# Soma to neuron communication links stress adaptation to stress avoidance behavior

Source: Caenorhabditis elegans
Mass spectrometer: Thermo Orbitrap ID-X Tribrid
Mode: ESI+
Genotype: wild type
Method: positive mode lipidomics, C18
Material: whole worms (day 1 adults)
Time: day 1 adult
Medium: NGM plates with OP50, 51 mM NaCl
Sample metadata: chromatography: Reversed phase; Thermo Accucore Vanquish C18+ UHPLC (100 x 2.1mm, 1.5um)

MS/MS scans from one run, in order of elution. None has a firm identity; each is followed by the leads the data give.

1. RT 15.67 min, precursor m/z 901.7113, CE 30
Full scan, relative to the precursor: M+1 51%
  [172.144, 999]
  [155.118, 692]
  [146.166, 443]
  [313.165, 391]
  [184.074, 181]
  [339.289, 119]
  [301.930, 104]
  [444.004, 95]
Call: By mass alone: 172.144 C8H18N3O+, 155.118 C8H15N2O+.

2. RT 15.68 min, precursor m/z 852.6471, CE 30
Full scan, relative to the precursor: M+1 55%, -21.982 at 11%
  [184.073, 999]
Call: Tentative composition C49H91NO8P+.
Peak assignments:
  184.073: C5H15NO4P+

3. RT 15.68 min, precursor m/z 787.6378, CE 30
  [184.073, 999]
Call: Tentative composition C45H89NO7P+.

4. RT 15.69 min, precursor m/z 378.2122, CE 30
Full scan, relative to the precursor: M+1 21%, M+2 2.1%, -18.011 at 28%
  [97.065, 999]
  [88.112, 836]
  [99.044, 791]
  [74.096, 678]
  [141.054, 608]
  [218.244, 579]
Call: Composition C17H32NO8+; not identified further. A better scan would help confirm this.
Peak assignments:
  97.065: C6H9O+
  99.044: C5H7O2+
  141.054: C7H9O3+

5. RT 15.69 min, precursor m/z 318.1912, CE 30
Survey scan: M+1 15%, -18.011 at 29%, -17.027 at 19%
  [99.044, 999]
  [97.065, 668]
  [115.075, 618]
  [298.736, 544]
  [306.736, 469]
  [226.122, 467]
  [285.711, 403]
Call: Tentative composition C15H28NO6+.
Peak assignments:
  97.065: C6H9O+
  99.044: C5H7O2+
  115.075: C6H11O2+

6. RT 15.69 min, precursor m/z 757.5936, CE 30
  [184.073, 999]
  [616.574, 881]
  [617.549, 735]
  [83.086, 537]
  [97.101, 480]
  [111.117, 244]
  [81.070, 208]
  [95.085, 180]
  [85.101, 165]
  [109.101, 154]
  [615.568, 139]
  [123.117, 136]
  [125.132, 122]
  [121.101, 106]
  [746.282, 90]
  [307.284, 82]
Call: Tentative composition C43H83NO7P+. The selected precursor is its M+1 isotope peak.

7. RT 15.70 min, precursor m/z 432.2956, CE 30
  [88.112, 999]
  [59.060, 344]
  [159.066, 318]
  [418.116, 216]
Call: Tentative composition C22H42NO7+. A better scan would help confirm this. The spectrum may be mixed.
Peak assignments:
  88.112: C5H14N+
  159.066: C7H11O4+

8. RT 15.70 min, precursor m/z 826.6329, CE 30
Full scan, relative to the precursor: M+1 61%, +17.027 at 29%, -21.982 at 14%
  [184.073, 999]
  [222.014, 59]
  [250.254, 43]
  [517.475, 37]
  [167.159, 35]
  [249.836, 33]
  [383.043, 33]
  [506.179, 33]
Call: Tentative composition C47H89NO8P+. Likely class: Glycerophospholipids.
Peak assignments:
  184.073: C5H15NO4P+

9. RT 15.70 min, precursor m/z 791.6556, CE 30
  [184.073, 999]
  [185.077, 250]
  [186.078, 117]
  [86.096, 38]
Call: Tentatively the lipid PC O-36:2 (C44H86NO7P, [M+NH4]+). The selected precursor is its M+2 isotope peak. The spectrum may be mixed.

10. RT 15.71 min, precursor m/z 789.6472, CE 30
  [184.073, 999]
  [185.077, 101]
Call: Tentative composition C44H90N2O7P+. The spectrum may be mixed.
Peak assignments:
  184.073: C5H15NO4P+

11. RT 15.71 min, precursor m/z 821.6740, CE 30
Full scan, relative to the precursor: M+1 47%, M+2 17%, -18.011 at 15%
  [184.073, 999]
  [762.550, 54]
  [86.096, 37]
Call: C45H94N2O8P+; most likely C45H93N2O8P as [M+H]+. No structure assigned.
Peak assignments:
  184.073: C5H15NO4P+

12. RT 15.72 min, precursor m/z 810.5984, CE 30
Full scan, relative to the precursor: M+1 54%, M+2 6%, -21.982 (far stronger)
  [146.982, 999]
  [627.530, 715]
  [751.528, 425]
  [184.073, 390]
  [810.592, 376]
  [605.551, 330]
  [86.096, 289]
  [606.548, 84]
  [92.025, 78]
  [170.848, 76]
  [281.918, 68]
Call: Composition C44H86NNaO8P+; not identified further. A better scan would help confirm this.
Peak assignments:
  86.096: C5H12N+
  146.982: C2H5NaO4P+
  605.551: C39H73O4+
  627.530: C39H72NaO4+ loss of C5H14NO4P
  810.592: C44H86NNaO8P+ precursor

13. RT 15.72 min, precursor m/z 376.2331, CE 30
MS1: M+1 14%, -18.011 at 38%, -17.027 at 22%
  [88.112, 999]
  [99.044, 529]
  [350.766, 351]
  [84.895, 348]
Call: Tentative composition C18H34NO7+. A better scan would help confirm this.
Peak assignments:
  88.112: C5H14N+
  99.044: C5H7O2+

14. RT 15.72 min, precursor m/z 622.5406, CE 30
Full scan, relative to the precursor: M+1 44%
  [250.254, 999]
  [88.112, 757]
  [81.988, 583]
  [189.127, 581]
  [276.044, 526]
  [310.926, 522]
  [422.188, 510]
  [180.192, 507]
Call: Tentative composition C38H72NO5+. A better scan would help confirm this.

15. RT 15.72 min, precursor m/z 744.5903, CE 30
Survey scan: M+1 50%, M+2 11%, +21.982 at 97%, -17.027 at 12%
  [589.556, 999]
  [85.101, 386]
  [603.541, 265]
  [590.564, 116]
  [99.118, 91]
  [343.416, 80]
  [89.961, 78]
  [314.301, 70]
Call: Tentative formulas, best first: C42H83NO7P+ (score 0.82, explains 69%). The first would be C42H82NO7P as [M+H]+. Under C42H83NO7P+: peaks explained: 590.564 C35H77NO3P+, 589.556 C39H73O3+, 99.118 C7H15+, 85.101 C6H13+.

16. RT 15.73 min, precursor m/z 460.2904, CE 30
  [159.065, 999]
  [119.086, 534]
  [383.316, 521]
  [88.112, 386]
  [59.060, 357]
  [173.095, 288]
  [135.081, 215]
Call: Tentative composition C23H42NO8+. The call may need more than this one scan. The spectrum may be mixed.
Peak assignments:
  119.086: C9H11+
  135.081: C9H11O+
  159.065: C7H11O4+

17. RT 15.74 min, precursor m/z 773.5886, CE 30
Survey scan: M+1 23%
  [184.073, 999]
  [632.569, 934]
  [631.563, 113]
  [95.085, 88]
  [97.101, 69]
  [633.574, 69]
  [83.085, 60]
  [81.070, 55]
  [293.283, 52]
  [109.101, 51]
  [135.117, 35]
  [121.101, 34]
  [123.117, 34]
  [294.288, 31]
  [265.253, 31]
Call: Composition C43H83NO8P+; not identified further. Likely class: Glycerophospholipids. The selected precursor is its M+1 isotope peak.

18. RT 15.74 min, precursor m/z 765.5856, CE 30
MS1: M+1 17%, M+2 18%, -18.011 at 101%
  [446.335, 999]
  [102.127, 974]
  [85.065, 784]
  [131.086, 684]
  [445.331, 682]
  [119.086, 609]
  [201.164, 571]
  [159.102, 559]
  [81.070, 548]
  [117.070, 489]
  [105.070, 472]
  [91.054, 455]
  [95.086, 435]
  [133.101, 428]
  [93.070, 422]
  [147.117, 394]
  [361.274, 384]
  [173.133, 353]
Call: Tentative composition C48H78NO6+. Likely class: Glycerolipids. The selected precursor is its M+1 isotope peak.

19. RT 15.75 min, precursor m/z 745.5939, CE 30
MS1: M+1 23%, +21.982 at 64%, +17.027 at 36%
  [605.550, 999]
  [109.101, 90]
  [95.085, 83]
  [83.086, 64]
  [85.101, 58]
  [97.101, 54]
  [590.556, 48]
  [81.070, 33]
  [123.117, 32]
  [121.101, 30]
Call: By mass alone: 109.101 C8H13+, 97.101 C7H13+, 95.085 C7H11+, 85.101 C6H13+, 83.086 C6H11+.

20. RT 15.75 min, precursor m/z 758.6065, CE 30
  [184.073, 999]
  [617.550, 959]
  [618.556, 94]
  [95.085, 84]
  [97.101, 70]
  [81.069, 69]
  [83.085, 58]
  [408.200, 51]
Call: C43H85NO7P+; most likely C43H84NO7P as [M+H]+. No structure assigned. The spectrum may be mixed.
Peak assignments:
  81.069: C6H9+
  83.085: C6H11+
  95.085: C7H11+
  97.101: C7H13+
  184.073: C5H15NO4P+
  617.550: C40H73O4+ loss of C3H12NO3P

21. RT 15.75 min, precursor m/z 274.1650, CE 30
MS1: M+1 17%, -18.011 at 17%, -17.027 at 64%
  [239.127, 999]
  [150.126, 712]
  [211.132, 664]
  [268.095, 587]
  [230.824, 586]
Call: Composition C13H24NO5+; not identified further. A better scan would help confirm this.

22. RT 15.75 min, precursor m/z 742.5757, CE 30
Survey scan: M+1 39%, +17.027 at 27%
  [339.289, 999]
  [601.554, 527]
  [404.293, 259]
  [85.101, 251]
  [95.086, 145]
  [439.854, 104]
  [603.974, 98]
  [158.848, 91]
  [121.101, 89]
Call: Tentative composition C42H81NO7P+.
Peak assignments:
  85.101: C6H13+
  95.086: C7H11+
  121.101: C9H13+
  339.289: C21H39O3+
  404.293: C28H38NO+
  601.554: C40H73O3+ loss of C2H8NO4P

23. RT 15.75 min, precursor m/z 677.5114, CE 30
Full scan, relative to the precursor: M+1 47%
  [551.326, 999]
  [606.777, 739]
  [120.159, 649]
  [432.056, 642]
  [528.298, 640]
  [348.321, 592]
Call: Composition C42H70NaO5+; not identified further. This ion alone may not settle the call. Some main peaks are unassigned, so the spectrum may be mixed.

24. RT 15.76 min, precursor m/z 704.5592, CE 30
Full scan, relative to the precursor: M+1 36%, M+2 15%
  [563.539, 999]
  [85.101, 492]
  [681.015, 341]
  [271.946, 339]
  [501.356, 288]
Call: C39H79NO7P+; most likely C39H78NO7P as [M+H]+. No structure assigned. Likely class: Glycerophospholipids.
Peak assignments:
  85.101: C6H13+
  563.539: C37H71O3+ loss of C2H8NO4P

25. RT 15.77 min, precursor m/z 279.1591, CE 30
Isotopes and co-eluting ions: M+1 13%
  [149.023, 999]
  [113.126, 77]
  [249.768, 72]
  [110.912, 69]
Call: Tentative composition C16H23O4+. Likely class: Benzene and substituted derivatives.
Structure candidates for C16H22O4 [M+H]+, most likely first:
  Dibutyl phthalate, CCCCOC(=O)c1ccccc1C(=O)OCCCC (0.26)
  Octyl hydrogen phthalate, CCCCCCCCOC(=O)c1ccccc1C(=O)O (0.04)
  Diisobutyl phthalate, CC(C)COC(=O)c1ccccc1C(=O)OCC(C)C (0.04)
  MEHP, CCCCC(CC)COC(=O)c1ccccc1C(=O)O (0.03)
  not listed (0.63)
Peak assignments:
  149.023: C8H5O3+ loss of C8H18O
